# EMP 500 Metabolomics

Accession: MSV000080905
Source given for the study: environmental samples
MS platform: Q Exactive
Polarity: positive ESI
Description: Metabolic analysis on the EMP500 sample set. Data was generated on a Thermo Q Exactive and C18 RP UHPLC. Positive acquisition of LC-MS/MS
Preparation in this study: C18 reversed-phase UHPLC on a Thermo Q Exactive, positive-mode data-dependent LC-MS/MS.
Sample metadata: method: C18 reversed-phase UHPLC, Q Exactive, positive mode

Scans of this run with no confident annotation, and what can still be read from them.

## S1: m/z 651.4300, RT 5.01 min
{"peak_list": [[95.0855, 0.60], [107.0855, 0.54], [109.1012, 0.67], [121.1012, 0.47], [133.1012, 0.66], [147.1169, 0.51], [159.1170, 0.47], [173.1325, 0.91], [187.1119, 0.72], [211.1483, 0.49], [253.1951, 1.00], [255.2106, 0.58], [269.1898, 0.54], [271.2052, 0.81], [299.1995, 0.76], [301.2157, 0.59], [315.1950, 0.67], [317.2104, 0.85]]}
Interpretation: Tentative formulas, best first: C33H63O12+, score 0.50. Top candidate: [M+H]+ of C33H62O12. Assuming C33H63O12+: main product ions: 317.2104 C20H29O3+, 315.1950 C20H27O3+, 301.2157 C20H29O2+, 299.1995 C20H27O2+, 271.2052 C19H27O+, 269.1898 C19H25O+, 255.2106 C19H27+, 253.1951 C19H25+, 211.1483 C16H19+, 187.1119 C13H15O+, 173.1325 C13H17+, 109.1012 C8H13+, 107.0855 C8H11+, 95.0855 C7H11+.

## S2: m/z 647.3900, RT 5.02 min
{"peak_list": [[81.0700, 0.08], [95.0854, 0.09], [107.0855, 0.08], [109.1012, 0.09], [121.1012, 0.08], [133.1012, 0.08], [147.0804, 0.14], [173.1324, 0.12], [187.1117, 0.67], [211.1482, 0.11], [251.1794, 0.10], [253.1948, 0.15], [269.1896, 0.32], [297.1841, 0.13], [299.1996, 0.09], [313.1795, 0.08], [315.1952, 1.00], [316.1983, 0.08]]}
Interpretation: Small ions: 173.1324 C13H17+, 109.1012 C8H13+, 107.0855 C8H11+, 95.0854 C7H11+, 81.0700 C6H9+. Tentative formulas, best first: C40H55O7+, score 0.15; C35H55N2O9+, score 0.13.

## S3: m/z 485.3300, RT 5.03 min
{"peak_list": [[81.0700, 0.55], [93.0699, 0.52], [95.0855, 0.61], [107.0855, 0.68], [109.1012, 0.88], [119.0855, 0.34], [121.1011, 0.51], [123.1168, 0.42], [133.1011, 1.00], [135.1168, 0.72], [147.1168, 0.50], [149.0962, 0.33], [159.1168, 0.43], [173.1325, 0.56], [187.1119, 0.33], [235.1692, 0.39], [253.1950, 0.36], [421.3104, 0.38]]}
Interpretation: Small ions: 173.1325 C13H17+, 123.1168 C9H15+, 119.0855 C9H11+, 109.1012 C8H13+, 107.0855 C8H11+, 95.0855 C7H11+, 93.0699 C7H9+, 81.0700 C6H9+.

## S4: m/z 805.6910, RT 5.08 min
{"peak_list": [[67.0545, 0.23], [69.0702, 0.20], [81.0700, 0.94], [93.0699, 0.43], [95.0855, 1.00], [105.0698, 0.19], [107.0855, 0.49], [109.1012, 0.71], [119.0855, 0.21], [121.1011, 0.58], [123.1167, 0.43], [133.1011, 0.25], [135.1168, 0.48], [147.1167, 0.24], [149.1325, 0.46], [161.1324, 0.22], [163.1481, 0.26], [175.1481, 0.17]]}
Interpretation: Small ions: 163.1481 C12H19+, 161.1324 C12H17+, 149.1325 C11H17+, 123.1167 C9H15+, 119.0855 C9H11+, 109.1012 C8H13+, 107.0855 C8H11+, 105.0698 C8H9+, 95.0855 C7H11+, 93.0699 C7H9+, 81.0700 C6H9+, 69.0702 C5H9+, 67.0545 C5H7+.

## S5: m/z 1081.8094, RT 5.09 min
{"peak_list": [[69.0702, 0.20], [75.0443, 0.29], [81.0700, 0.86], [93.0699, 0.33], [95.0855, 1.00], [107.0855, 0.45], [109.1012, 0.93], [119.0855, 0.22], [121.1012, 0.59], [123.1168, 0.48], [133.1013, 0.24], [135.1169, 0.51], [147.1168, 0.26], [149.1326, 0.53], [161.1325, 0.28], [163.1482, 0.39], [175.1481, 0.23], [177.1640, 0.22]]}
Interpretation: Small ions: 163.1482 C12H19+, 161.1325 C12H17+, 149.1326 C11H17+, 123.1168 C9H15+, 119.0855 C9H11+, 109.1012 C8H13+, 107.0855 C8H11+, 95.0855 C7H11+, 93.0699 C7H9+, 81.0700 C6H9+, 75.0443 C3H7O2+, 69.0702 C5H9+.

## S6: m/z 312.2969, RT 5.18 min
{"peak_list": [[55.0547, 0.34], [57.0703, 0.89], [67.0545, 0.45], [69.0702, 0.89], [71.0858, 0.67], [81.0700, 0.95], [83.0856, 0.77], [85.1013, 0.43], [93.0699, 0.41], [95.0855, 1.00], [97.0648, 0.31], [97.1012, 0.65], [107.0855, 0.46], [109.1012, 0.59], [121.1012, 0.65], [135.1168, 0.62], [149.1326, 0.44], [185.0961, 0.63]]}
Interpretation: Small ions: 109.1012 C8H13+, 107.0855 C8H11+, 97.1012 C7H13+, 95.0855 C7H11+, 93.0699 C7H9+, 85.1013 C6H13+, 83.0856 C6H11+, 81.0700 C6H9+, 71.0858 C5H11+, 69.0702 C5H9+, 67.0545 C5H7+, 57.0703 C4H9+, 55.0547 C4H7+.

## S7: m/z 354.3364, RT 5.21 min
{"peak_list": [[57.0703, 0.16, "C4H9+"], [67.0545, 0.03], [69.0702, 0.04, "C5H9+"], [71.0858, 0.06, "C5H11+"], [74.0967, 1.00, "C4H12N+"], [81.0700, 0.08, "C6H9+"], [83.0856, 0.05, "C6H11+"], [95.0855, 0.06, "C7H11+"], [97.1013, 0.04, "C7H13+"], [107.0855, 0.04], [109.1012, 0.05, "C8H13+"], [123.1168, 0.04], [133.1012, 0.03], [141.1273, 0.04, "C9H17O+"], [354.3369, 0.50, "precursor"]]}
Interpretation: Ion C22H44NO2+, likely [M+H]+ of C22H43NO2; structure open.

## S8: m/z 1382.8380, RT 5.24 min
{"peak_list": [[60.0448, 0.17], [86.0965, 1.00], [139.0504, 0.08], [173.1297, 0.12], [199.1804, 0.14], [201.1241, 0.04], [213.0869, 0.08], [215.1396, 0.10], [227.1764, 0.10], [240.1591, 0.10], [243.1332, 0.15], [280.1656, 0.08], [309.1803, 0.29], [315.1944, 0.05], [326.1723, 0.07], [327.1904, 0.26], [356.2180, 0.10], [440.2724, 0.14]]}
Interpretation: Small ions: 139.0504 C6H7N2O2+, 86.0965 C5H12N+, 60.0448 C2H6NO+. Often a marker: 86.0965 (leucine or isoleucine immonium); isomers are possible.
